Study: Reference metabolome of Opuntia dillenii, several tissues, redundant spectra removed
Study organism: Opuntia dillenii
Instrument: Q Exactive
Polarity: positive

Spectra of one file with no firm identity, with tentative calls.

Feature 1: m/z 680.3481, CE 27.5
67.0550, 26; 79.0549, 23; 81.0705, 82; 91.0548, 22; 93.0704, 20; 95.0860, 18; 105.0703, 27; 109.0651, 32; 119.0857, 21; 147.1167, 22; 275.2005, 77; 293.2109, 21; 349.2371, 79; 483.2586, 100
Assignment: Tentatively the lipid MGDG 22:4;O5 (C31H50O15, [M+NH4]+). Confidence 0.51.
Peaks: 483.2586: C25H39O9+; 349.2371: C21H33O4+; 293.2109: C18H29O3+; 275.2005: C18H27O2+; 147.1167: C11H15+; 119.0857: C9H11+; 109.0651: C7H9O+; 105.0703: C8H9+; 95.0860: C7H11+; 93.0704: C7H9+; 91.0548: C7H7+; 81.0705: C6H9+; 79.0549: C6H7+; 67.0550: C5H7+

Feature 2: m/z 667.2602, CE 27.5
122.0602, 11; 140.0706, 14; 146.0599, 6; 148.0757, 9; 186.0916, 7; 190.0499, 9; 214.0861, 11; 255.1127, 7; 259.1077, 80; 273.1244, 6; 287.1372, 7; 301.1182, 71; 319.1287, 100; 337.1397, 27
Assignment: By mass alone: 146.0599 C9H8NO+, 140.0706 C7H10NO2+, 122.0602 C7H8NO+. No formula scored well. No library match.

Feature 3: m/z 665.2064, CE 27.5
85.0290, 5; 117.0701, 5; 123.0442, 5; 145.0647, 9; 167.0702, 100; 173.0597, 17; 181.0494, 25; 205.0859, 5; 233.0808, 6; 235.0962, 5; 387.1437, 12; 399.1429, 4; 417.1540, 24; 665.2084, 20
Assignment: C31H37O16+; most likely C31H36O16 as [M+H]+. No structure assigned. Likely class: Lignan glycosides. Confidence 0.70.
Peaks: 665.2084: C31H37O16+ (precursor); 417.1540: C22H25O8+; 387.1437: C21H23O7+; 235.0962: C13H15O4+; 233.0808: C13H13O4+; 205.0859: C12H13O3+; 181.0494: C9H9O4+; 173.0597: C11H9O2+; 167.0702: C9H11O3+; 145.0647: C10H9O+; 123.0442: C7H7O2+; 117.0701: C9H9+; 85.0290: C4H5O2+

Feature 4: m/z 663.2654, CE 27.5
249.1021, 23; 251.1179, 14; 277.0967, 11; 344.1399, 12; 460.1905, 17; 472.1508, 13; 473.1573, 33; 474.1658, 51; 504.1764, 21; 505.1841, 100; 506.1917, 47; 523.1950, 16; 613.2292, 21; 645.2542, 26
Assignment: Ranked ion formulas (unconfirmed): C34H39N4O10+, score 0.23; C31H45ClN2NaO10+, score 0.15. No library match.

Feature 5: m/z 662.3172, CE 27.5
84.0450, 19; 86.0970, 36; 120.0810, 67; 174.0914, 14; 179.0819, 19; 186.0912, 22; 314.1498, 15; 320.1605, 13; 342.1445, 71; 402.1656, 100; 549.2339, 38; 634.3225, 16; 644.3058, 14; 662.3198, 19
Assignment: Tentative composition C35H44N5O8+. Confidence 0.56.
Peaks: 662.3198: C35H44N5O8+ (precursor); 634.3225: C34H44N5O7+ loss of CO; 549.2339: C29H33N4O7+; 402.1656: C20H24N3O6+; 342.1445: C18H20N3O4+; 320.1605: C16H22N3O4+; 314.1498: C17H20N3O3+; 186.0912: C12H12NO+; 179.0819: C9H11N2O2+; 174.0914: C11H12NO+; 120.0810: C8H10N+; 86.0970: C5H12N+; 84.0450: C4H6NO+

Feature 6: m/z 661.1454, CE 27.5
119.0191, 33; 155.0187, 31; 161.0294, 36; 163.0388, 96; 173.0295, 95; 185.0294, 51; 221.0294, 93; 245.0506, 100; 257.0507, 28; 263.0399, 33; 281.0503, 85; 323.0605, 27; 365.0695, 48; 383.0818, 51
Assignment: No formula scored well. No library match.

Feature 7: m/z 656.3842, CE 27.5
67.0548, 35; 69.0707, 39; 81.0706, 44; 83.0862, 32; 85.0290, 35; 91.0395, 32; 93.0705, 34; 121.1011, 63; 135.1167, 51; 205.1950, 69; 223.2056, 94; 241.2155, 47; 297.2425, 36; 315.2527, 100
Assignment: Tentative composition C30H58NO14+. Confidence 0.51.
Peaks: 315.2527: C18H35O4+; 297.2425: C18H33O3+; 241.2155: C15H29O2+; 223.2056: C15H27O+; 205.1950: C15H25+; 135.1167: C10H15+; 121.1011: C9H13+; 93.0705: C7H9+; 91.0395: C3H7O3+; 85.0290: C4H5O2+; 83.0862: C6H11+; 81.0706: C6H9+; 69.0707: C5H9+; 67.0548: C5H7+

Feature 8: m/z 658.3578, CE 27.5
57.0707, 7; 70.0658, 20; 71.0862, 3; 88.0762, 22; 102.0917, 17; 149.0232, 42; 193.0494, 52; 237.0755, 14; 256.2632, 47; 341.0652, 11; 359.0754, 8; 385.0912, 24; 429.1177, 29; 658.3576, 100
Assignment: Ranked ion formulas (unconfirmed): C36H52NO10+, score 0.89. If C36H52NO10+: peaks explained: 429.1177 C22H21O9+, 385.0912 C20H17O8+, 359.0754 C18H15O8+, 341.0652 C18H13O7+, 256.2632 C16H34NO+, 237.0755 C12H13O5+, 193.0494 C10H9O4+, 149.0232 C8H5O3+, 102.0917 C5H12NO+, 88.0762 C4H10NO+, 71.0862 C5H11+, 70.0658 C4H8N+, 57.0707 C4H9+. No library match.

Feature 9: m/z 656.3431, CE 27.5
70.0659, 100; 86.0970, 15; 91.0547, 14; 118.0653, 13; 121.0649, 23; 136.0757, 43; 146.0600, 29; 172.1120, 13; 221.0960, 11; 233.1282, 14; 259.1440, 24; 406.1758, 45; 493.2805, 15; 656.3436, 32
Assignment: By mass alone: 172.1120 C12H14N+, 136.0757 C8H10NO+, 121.0649 C8H9O+, 118.0653 C8H8N+, 91.0547 C7H7+, 86.0970 C5H12N+. No formula scored well. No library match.

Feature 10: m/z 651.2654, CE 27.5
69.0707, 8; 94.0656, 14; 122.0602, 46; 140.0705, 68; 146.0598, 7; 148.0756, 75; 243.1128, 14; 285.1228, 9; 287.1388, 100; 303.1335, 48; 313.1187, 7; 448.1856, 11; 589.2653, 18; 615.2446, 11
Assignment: C33H39N4O10+; most likely C33H38N4O10 as [M+H]+. No structure assigned. Confidence 0.80.
Peaks: 615.2446: C33H35N4O8+ loss of 2 H2O; 589.2653: C32H37N4O7+ loss of CH2O3; 448.1856: C22H28N2O8+•; 313.1187: C17H17N2O4+; 303.1335: C16H19N2O4+; 287.1388: C16H19N2O3+; 285.1228: C16H17N2O3+; 243.1128: C14H15N2O2+; 148.0756: C9H10NO+; 146.0598: C9H8NO+; 140.0705: C7H10NO2+; 122.0602: C7H8NO+; 94.0656: C6H8N+; 69.0707: C5H9+

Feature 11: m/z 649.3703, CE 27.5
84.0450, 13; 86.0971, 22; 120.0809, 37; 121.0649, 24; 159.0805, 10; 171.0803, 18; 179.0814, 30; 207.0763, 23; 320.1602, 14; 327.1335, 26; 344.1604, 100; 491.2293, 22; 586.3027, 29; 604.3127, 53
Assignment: Neutral losses: C2H7N to 604.3127. By mass alone: 171.0803 C12H11O+, 121.0649 C8H9O+, 120.0809 C8H10N+, 86.0971 C5H12N+, 84.0450 C4H6NO+. No formula scored well. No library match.

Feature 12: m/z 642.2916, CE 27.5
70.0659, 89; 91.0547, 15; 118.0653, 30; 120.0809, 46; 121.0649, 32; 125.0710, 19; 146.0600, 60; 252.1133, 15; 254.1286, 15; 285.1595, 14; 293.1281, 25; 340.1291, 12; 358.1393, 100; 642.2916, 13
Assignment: C35H40N5O7+; most likely C35H39N5O7 as [M+H]+. No structure assigned. Confidence 0.85.
Peaks: 642.2916: C35H40N5O7+ (precursor); 358.1393: C18H20N3O5+; 340.1291: C18H18N3O4+; 293.1281: C18H17N2O2+; 285.1595: C17H21N2O2+; 254.1286: C15H16N3O+; 252.1133: C15H14N3O+; 146.0600: C9H8NO+; 125.0710: C6H9N2O+; 121.0649: C8H9O+; 120.0809: C8H10N+; 118.0653: C8H8N+; 91.0547: C7H7+; 70.0659: C4H8N+

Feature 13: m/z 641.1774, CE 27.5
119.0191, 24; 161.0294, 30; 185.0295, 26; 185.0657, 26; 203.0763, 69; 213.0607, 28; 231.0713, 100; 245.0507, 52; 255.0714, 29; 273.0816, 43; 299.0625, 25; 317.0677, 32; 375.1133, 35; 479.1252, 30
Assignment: Neutral losses: C6H10O5 to 479.1252. No formula scored well. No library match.

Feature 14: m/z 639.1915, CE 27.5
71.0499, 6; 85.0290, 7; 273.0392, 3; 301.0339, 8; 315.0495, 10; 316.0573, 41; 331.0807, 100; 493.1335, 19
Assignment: Tentatively Tricin 7-rutinoside, COc1cc(-c2cc(=O)c3c(O)cc(OC4OC(COC5OC(C)C(O)C(O)C5O)C(O)C(O)C4O)cc3o2)cc(OC)c1O or a related isomer (C29H34O16, [M+H]+). Confidence 0.52.
Peaks: 493.1335: C23H25O12+; 331.0807: C17H15O7+; 316.0573: C16H12O7+•; 315.0495: C16H11O7+; 301.0339: C15H9O7+; 85.0290: C4H5O2+; 71.0499: C4H7O+
Ranked candidates for C29H34O16 [M+H]+: Tricin 7-rutinoside, COc1cc(-c2cc(=O)c3c(O)cc(OC4OC(COC5OC(C)C(O)C(O)C5O)C(O)C(O)C4O)cc3o2)cc(OC)c1O: 34%; none of these: 66%

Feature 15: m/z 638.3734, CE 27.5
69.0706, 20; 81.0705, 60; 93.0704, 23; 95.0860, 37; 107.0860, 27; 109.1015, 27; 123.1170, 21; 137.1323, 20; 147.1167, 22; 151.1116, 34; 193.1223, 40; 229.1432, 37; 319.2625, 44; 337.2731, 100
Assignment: C30H56NO13+; most likely C30H52O13 as [M+NH4]+. No structure assigned. Confidence 0.72.
Peaks: 337.2731: C21H37O3+; 229.1432: C12H21O4+; 193.1223: C12H17O2+; 151.1116: C10H15O+; 147.1167: C11H15+; 137.1323: C10H17+; 123.1170: C9H15+; 109.1015: C8H13+; 107.0860: C8H11+; 95.0860: C7H11+; 93.0704: C7H9+; 81.0705: C6H9+; 69.0706: C5H9+

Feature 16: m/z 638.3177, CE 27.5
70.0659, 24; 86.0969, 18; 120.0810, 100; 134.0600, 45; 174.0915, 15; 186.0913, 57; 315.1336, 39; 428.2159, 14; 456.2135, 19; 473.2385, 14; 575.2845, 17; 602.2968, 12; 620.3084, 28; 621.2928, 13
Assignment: Tentative composition C33H44N5O8+. Confidence 0.64.
Peaks: 621.2928: C33H41N4O8+ loss of NH3; 620.3084: C33H42N5O7+ loss of H2O; 602.2968: C33H40N5O6+ loss of 2 H2O; 456.2135: C24H30N3O6+; 315.1336: C17H19N2O4+; 186.0913: C12H12NO+; 174.0915: C11H12NO+; 134.0600: C8H8NO+; 120.0810: C8H10N+; 86.0969: C5H12N+; 70.0659: C4H8N+

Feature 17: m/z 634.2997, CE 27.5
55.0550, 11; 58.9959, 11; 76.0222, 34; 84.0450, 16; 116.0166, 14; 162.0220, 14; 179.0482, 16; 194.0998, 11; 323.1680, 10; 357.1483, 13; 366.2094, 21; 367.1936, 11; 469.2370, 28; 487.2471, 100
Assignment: By mass alone: 84.0450 C4H6NO+. No formula scored well. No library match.

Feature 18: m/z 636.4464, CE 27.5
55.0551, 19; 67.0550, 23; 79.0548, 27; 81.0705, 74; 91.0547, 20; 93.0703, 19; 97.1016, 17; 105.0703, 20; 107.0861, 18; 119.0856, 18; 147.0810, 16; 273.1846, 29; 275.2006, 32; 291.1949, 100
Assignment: C36H62NO8+; most likely C36H58O8 as [M+NH4]+. No structure assigned. Confidence 0.77.
Peaks: 291.1949: C18H27O3+; 275.2006: C18H27O2+; 273.1846: C18H25O2+; 147.0810: C10H11O+; 119.0856: C9H11+; 107.0861: C8H11+; 105.0703: C8H9+; 97.1016: C7H13+; 93.0703: C7H9+; 91.0547: C7H7+; 81.0705: C6H9+; 79.0548: C6H7+; 67.0550: C5H7+; 55.0551: C4H7+

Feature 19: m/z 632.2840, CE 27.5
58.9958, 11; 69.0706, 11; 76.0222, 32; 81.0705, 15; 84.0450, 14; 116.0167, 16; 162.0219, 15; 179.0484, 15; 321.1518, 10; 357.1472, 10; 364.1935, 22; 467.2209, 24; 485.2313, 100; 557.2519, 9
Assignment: By mass alone: 84.0450 C4H6NO+, 81.0705 C6H9+. No formula scored well. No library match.

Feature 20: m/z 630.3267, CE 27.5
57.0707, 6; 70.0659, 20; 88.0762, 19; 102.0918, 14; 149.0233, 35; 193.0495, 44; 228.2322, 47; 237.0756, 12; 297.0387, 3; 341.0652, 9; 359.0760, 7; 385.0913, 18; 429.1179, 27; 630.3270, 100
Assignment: Ranked ion formulas (unconfirmed): C34H48NO10+, score 0.89. If C34H48NO10+: fragment formulas: 429.1179 C22H21O9+, 385.0913 C20H17O8+, 359.0760 C18H15O8+, 341.0652 C18H13O7+, 237.0756 C12H13O5+, 228.2322 C14H30NO+, 193.0495 C10H9O4+, 149.0233 C8H5O3+, 102.0918 C5H12NO+, 88.0762 C4H10NO+, 70.0659 C4H8N+, 57.0707 C4H9+. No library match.

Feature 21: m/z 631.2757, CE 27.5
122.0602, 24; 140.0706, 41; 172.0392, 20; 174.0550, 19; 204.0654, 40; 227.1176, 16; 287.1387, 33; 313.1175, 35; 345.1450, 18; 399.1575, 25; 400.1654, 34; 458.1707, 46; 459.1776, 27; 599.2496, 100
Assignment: Tentatively C=CC1=C(C)C(=Cc2[nH]c(C3c4[nH]c(CC5NC(=O)C(C)=C5CCO)c(C)c4C(=O)C3C(=O)OC)c(CCC(=O)O)c2C)NC1=O or a related isomer (C34H38N4O8, [M+H]+). Likely class: Tetrapyrroles and derivatives. Confidence 0.51.
Peaks: 599.2496: C33H35N4O7+ loss of CH4O; 459.1776: C23H27N2O8+; 458.1707: C26H24N3O5+; 400.1654: C24H22N3O3+; 399.1575: C24H21N3O3+•; 345.1450: C18H21N2O5+; 287.1387: C16H19N2O3+; 227.1176: C14H15N2O+; 204.0654: C11H10NO3+; 174.0550: C10H8NO2+; 172.0392: C10H6NO2+; 140.0706: C7H10NO2+; 122.0602: C7H8NO+
Ranked candidates for C34H38N4O8 [M+H]+: C=CC1=C(C)C(=Cc2[nH]c(C3c4[nH]c(CC5NC(=O)C(C)=C5CCO)c(C)c4C(=O)C3C(=O)OC)c(CCC(=O)O)c2C)NC1=O: 38%; C=CC1=C(C)C(c2[nH]c(C3c4[nH]c(Cc5[nH]c(C=O)c(C)c5CCO)c(C)c4C(=O)C3C(=O)OC)c(CCC(=O)O)c2C)NC1=O: 6%; none of these: 56%

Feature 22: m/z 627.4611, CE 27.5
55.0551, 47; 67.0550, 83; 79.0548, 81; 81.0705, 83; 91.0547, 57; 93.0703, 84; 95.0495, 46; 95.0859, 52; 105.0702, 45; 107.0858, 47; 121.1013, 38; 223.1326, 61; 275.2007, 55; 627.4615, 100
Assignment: Tentative composition C39H63O6+.
Peaks: 627.4615: C39H63O6+ (precursor); 275.2007: C18H27O2+; 223.1326: C13H19O3+; 121.1013: C9H13+; 107.0858: C8H11+; 105.0702: C8H9+; 95.0859: C7H11+; 95.0495: C6H7O+; 93.0703: C7H9+; 91.0547: C7H7+; 81.0705: C6H9+; 79.0548: C6H7+; 67.0550: C5H7+; 55.0551: C4H7+

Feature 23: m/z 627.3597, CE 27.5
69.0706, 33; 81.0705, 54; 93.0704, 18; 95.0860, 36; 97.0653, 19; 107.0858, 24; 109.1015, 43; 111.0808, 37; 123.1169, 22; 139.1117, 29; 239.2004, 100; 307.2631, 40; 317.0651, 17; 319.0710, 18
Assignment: By mass alone: 139.1117 C9H15O+, 123.1169 C9H15+, 111.0808 C7H11O+, 109.1015 C8H13+, 107.0858 C8H11+, 97.0653 C6H9O+, 95.0860 C7H11+, 93.0704 C7H9+, 81.0705 C6H9+. No formula scored well. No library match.

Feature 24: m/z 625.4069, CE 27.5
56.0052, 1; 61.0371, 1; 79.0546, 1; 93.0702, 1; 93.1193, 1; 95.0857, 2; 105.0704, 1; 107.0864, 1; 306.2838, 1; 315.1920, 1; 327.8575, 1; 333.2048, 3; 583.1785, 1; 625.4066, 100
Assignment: Tentative composition C36H58NaO7+. Confidence 0.74.
Peaks: 625.4066: C36H58NaO7+ (precursor); 333.2048: C18H30NaO4+; 107.0864: C8H11+; 105.0704: C8H9+; 95.0857: C7H11+; 93.0702: C7H9+; 79.0546: C6H7+

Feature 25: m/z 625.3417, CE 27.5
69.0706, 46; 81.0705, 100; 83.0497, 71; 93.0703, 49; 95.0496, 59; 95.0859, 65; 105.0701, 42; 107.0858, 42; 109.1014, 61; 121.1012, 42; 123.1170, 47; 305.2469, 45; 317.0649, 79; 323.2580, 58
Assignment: By mass alone: 123.1170 C9H15+, 121.1012 C9H13+, 109.1014 C8H13+, 107.0858 C8H11+, 105.0701 C8H9+, 95.0859 C7H11+, 95.0496 C6H7O+, 93.0703 C7H9+, 83.0497 C5H7O+, 81.0705 C6H9+. No formula scored well. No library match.

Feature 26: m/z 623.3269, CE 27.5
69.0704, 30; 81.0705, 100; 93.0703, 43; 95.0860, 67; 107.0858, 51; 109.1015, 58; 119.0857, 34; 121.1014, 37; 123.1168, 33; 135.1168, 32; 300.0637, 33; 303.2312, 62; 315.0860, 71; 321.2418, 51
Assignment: By mass alone: 135.1168 C10H15+, 123.1168 C9H15+, 121.1014 C9H13+, 119.0857 C9H11+, 109.1015 C8H13+, 107.0858 C8H11+, 95.0860 C7H11+, 93.0703 C7H9+, 69.0704 C5H9+. No formula scored well. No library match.

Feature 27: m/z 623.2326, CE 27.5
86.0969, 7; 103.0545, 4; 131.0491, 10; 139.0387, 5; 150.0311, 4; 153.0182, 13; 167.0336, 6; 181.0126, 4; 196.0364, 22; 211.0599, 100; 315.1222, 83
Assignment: Tentative composition C30H39O14+. Confidence 0.78.
Peaks: 315.1222: C18H19O5+; 211.0599: C10H11O5+; 196.0364: C9H8O5+•; 181.0126: C8H5O5+; 167.0336: C8H7O4+; 153.0182: C7H5O4+; 139.0387: C7H7O3+; 131.0491: C9H7O+

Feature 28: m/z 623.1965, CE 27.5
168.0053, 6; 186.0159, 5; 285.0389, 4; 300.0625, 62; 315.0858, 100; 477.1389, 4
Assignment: Tentatively COc1ccc(-c2cc(=O)c3c(O)c(OC)c(OC4OC(CO)C(O)C(O)C4OC4OC(C)C(O)C(O)C4O)cc3o2)cc1 or a related isomer (C29H34O15, [M+H]+). Confidence 0.63.
Peaks: 315.0858: C17H15O6+; 300.0625: C16H12O6+•

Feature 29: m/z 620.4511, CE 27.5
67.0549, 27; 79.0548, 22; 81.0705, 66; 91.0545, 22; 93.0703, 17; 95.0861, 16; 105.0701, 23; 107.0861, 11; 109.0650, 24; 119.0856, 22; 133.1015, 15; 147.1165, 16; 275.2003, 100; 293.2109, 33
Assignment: Tentative composition C36H62NO7+. Confidence 0.81.
Peaks: 293.2109: C18H29O3+; 275.2003: C18H27O2+; 147.1165: C11H15+; 133.1015: C10H13+; 119.0856: C9H11+; 109.0650: C7H9O+; 107.0861: C8H11+; 105.0701: C8H9+; 95.0861: C7H11+; 93.0703: C7H9+; 91.0545: C7H7+; 81.0705: C6H9+; 79.0548: C6H7+; 67.0549: C5H7+
